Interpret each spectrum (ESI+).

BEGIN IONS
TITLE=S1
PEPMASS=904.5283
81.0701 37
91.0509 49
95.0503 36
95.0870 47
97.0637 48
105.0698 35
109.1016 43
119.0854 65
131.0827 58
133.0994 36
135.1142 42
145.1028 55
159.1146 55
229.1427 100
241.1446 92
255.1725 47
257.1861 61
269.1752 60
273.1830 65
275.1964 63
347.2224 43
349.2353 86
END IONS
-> Tentative composition C45H78NO17+. This scan alone may not settle the call. Estimated probability 0.78. Elutes at 4.9 min.
Peak formulas, by exact mass: 81.0701 C6H9+ | 97.0637 C6H9O+ | 105.0698 C8H9+ | 109.1016 C8H13+ | 119.0854 C9H11+ | 229.1427 C12H21O4+ | 241.1446 C16H19NO+• | 255.1725 C18H23O+ | 269.1752 C18H23NO+• | 273.1830 C18H25O2+ | 347.2224 C24H29NO+• | 349.2353 C21H33O4+

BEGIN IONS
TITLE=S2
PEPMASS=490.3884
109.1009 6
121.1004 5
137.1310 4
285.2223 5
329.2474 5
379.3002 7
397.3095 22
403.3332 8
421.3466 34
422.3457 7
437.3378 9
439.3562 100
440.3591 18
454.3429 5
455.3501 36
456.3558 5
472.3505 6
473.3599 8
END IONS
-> Likely formula C30H48O4 ([M+NH4]+, ion C30H52NO4+). Elutes at 4.9 min.

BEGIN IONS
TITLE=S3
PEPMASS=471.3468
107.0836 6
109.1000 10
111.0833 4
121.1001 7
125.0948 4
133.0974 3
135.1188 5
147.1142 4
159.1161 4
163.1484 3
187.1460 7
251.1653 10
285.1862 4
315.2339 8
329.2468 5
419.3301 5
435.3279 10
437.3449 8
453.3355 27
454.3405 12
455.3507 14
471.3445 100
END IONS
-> Composition C30H47O4+; not identified further. Elutes at 4.9 min.

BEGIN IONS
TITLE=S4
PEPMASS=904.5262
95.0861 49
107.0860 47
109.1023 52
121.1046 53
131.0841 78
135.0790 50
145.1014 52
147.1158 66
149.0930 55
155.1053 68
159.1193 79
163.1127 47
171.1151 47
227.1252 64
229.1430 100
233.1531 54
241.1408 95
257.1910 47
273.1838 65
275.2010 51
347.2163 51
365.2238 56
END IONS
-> Tentative composition C45H78NO17+. Elutes at 4.9 min.

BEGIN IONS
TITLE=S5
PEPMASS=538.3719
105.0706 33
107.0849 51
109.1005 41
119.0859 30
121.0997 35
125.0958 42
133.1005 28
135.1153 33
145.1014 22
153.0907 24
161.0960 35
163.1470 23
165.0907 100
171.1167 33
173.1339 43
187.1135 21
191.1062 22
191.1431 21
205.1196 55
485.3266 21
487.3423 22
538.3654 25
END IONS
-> Tentative composition C30H52NO7+. Elutes at 5.0 min.

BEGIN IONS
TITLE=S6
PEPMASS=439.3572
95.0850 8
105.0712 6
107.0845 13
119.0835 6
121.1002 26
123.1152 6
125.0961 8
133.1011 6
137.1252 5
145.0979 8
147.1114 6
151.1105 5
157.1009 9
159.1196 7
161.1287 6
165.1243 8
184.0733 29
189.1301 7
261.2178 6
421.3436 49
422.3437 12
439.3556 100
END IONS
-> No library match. No confident formula. Precursor loses H2O to 421.3436. Fragments with one fitting formula: 157.1009 C12H13+, 147.1114 C6H15N2O2+, 125.0961 C8H13O+, 107.0845 C8H11+, 95.0850 C7H11+. Elutes at 4.9 min.

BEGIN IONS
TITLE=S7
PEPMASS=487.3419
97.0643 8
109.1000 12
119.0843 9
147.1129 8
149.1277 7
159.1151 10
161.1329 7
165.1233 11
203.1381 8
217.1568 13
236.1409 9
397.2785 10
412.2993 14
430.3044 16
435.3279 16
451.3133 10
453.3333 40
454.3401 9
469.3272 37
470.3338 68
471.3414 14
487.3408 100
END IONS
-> Tentative composition C30H47O5+. Elutes at 4.9 min.

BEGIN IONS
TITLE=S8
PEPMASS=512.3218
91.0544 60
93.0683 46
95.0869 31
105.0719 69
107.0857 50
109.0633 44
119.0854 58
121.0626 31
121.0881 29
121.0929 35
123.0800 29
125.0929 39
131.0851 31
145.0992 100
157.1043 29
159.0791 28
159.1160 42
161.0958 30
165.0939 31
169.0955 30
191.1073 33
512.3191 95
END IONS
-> Tentative composition C27H46NO8+. Elutes at 5.0 min.

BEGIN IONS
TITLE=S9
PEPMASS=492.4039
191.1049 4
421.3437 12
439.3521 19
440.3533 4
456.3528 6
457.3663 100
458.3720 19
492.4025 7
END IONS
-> Likely formula C30H50O4 ([M+NH4]+, ion C30H54NO4+). Estimated probability 0.86. Elutes at 4.8 min.
Peak formulas, by exact mass: 191.1049 C12H15O2+ | 421.3437 C30H45O+ | 457.3663 C30H49O3+ | 492.4025 C30H54NO4+ precursor
Candidates for C30H50O4 [M+NH4]+, with the chance of each: eichlerianic acid, C=C(C)C1CCC2(C)C(CCC3C(C4(C)CCC(C(C)(C)O)O4)CCC32C)C1(C)CCC(=O)O (5%) | Bryodulcosigenin, CC(CCC(O)C(C)(C)O)C1CCC2(C)C3CC=C4C(CCC(O)C4(C)C)C3(C)C(=O)CC12C (4%) | Soyasapogenol A, CC1(C)CC2C3=CCC4C5(C)CCC(O)C(C)(CO)C5CCC4(C)C3(C)CCC2(C)C(O)C1O (4%) | other (87%)

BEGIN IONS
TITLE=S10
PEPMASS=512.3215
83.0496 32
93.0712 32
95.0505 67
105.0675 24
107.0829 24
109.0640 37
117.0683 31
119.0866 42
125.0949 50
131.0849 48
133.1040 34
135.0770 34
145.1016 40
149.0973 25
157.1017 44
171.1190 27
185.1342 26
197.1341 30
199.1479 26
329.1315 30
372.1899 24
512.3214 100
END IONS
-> Tentative composition C27H46NO8+. Elutes at 4.7 min.

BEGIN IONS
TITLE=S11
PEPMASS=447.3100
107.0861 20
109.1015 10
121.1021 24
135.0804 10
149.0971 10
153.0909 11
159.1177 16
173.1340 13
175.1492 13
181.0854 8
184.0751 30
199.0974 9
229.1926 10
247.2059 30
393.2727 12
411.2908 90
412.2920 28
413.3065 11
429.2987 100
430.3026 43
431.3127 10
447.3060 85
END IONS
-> Likely formula C27H42O5 ([M+H]+, ion C27H43O5+). Elutes at 4.9 min.

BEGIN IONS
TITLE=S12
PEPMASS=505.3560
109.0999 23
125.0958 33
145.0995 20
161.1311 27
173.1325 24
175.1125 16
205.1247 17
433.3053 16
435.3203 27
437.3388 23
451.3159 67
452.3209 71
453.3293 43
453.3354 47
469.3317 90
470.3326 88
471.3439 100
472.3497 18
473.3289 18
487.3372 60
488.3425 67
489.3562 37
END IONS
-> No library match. No confident formula. Precursor loses CH4O to 473.3289, 2 H2O to 469.3317. Fragments with one fitting formula: 125.0958 C8H13O+, 109.0999 C8H13+. Elutes at 4.6 min.

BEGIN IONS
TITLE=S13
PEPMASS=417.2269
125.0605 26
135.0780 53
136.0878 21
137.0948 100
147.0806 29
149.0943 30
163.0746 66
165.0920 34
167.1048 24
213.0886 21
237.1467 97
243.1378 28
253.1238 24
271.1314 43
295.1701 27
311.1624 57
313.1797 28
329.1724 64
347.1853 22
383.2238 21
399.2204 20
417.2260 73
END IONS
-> Tentative composition C24H33O6+. Another ion of the same compound would help confirm this. Estimated probability 0.88. Elutes at 5.0 min.
Peak formulas, by exact mass: 136.0878 C9H12O+• | 137.0948 C9H13O+ | 147.0806 C10H11O+ | 149.0943 C10H13O+ | 163.0746 C10H11O2+ | 167.1048 C10H15O2+ | 237.1467 C14H21O3+ | 271.1314 C17H19O3+ | 311.1624 C20H23O3+ | 329.1724 C20H25O4+ | 417.2260 C24H33O6+ precursor

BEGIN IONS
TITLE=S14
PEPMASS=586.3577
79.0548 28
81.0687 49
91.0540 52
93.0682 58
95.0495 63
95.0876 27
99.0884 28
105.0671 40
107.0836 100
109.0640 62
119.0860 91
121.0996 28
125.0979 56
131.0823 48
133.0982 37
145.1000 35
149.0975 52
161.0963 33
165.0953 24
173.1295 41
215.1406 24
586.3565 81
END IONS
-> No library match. No confident formula. Fragments with one fitting formula: 145.1000 C11H13+, 109.0640 C7H9O+, 91.0540 C7H7+, 81.0687 C6H9+. Elutes at 4.9 min.

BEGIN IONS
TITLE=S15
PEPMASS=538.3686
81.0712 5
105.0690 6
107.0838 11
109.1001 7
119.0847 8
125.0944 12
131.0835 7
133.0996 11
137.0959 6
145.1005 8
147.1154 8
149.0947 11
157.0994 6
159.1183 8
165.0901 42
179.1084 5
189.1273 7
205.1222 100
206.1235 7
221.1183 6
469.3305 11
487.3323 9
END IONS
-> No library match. No confident formula. Fragments with one fitting formula: 147.1154 C11H15+, 145.1005 C11H13+, 137.0959 C9H13O+, 119.0847 C9H11+, 109.1001 C8H13+, 105.0690 C8H9+. Elutes at 4.7 min.

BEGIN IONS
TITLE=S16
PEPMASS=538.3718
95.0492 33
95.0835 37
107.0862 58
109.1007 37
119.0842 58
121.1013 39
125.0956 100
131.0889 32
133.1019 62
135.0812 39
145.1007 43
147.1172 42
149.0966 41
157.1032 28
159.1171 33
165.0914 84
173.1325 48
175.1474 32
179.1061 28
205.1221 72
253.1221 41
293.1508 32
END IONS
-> Tentative composition C30H52NO7+. Estimated probability 0.59. Elutes at 5.0 min.
Peak formulas, by exact mass: 95.0492 C6H7O+ | 109.1007 C8H13+ | 119.0842 C9H11+ | 125.0956 C8H13O+ | 145.1007 C11H13+ | 173.1325 C13H17+ | 175.1474 C13H19+ | 179.1061 C11H15O2+ | 205.1221 C13H17O2+ | 253.1221 C17H17O2+ | 293.1508 C20H21O2+

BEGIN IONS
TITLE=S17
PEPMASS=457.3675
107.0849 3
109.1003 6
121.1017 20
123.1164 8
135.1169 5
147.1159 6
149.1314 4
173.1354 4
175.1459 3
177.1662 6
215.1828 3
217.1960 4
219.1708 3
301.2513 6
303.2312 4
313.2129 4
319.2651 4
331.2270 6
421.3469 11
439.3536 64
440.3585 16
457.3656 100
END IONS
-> Composition C30H49O3+; not identified further. This scan alone may not settle the call. Estimated probability 0.97. Elutes at 4.9 min.
Peak formulas, by exact mass: 107.0849 C8H11+ | 109.1003 C8H13+ | 123.1164 C9H15+ | 135.1169 C10H15+ | 147.1159 C11H15+ | 149.1314 C11H17+ | 301.2513 C21H33O+ | 303.2312 C20H31O2+ | 439.3536 C30H47O2+ | 457.3656 C30H49O3+ precursor
Candidates for C30H48O3 [M+H]+, with the chance of each: Soyasapogenol E, CC1(C)CC(=O)C2(C)CCC3(C)C(=CCC4C5(C)CCC(O)C(C)(CO)C5CCC43C)C2C1 (7%) | Masticadienolic acid, CC(=CCCC(C)C1CCC2(C)C3=CCC4C(C)(C)C(O)CCC4(C)C3CCC12C)C(=O)O (3%) | other (90%)

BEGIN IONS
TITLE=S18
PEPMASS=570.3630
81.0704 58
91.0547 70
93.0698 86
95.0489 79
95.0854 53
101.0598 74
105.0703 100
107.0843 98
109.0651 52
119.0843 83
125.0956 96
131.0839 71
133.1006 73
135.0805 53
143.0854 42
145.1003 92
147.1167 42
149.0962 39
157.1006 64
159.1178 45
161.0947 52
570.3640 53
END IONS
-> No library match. No confident formula. Fragments with one fitting formula: 157.1006 C12H13+, 147.1167 C11H15+, 145.1003 C11H13+, 143.0854 C11H11+, 125.0956 C8H13O+, 119.0843 C9H11+, 107.0843 C8H11+, 101.0598 C5H9O2+, 95.0854 C7H11+, 95.0489 C6H7O+, 93.0698 C7H9+. Elutes at 4.8 min.

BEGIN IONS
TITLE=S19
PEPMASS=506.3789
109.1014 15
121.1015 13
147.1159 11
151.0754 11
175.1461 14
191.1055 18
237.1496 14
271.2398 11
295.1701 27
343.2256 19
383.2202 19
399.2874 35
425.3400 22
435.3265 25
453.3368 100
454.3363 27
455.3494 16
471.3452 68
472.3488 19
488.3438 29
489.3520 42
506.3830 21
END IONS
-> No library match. No confident formula. Precursor loses NH3 to 489.3520. Fragments with one fitting formula: 147.1159 C11H15+. Elutes at 5.0 min.

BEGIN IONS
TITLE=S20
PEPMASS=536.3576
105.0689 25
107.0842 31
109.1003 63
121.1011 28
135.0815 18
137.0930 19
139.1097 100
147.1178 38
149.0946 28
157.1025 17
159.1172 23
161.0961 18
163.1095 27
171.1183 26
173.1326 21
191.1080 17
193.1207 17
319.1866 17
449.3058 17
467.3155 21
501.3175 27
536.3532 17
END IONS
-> Composition C30H50NO7+; not identified further. This scan alone may not settle the call. Elutes at 4.9 min.

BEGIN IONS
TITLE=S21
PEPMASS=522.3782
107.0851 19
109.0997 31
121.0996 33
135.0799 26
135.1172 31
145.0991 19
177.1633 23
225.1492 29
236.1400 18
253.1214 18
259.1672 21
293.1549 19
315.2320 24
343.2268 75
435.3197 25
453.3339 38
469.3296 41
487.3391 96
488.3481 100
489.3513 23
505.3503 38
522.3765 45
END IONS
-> Tentative composition C30H52NO6+. Estimated probability 0.89. Elutes at 5.0 min.
Peak formulas, by exact mass: 107.0851 C8H11+ | 109.0997 C8H13+ | 135.0799 C9H11O+ | 177.1633 C13H21+ | 225.1492 C16H19N+• | 236.1400 C14H20O3+• | 253.1214 C17H17O2+ | 259.1672 C17H23O2+ | 469.3296 C30H45O4+ | 487.3391 C30H47O5+ | 488.3481 C30H48O5+• | 505.3503 C30H49O6+ | 522.3765 C30H52NO6+ precursor

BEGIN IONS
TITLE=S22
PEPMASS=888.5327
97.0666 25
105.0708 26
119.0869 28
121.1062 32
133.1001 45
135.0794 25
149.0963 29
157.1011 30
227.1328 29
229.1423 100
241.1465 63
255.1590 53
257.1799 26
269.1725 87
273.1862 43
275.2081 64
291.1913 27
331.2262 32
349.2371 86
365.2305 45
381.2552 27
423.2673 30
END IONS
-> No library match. No confident formula. Elutes at 4.9 min.

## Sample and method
Organism: Euphorbia amygdaloides
MS platform: Maxis II q-TOF
Study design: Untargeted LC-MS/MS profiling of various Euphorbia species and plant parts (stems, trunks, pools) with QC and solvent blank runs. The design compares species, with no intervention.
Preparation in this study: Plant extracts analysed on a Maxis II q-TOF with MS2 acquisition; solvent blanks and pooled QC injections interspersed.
Data set: Various plant parts
Repository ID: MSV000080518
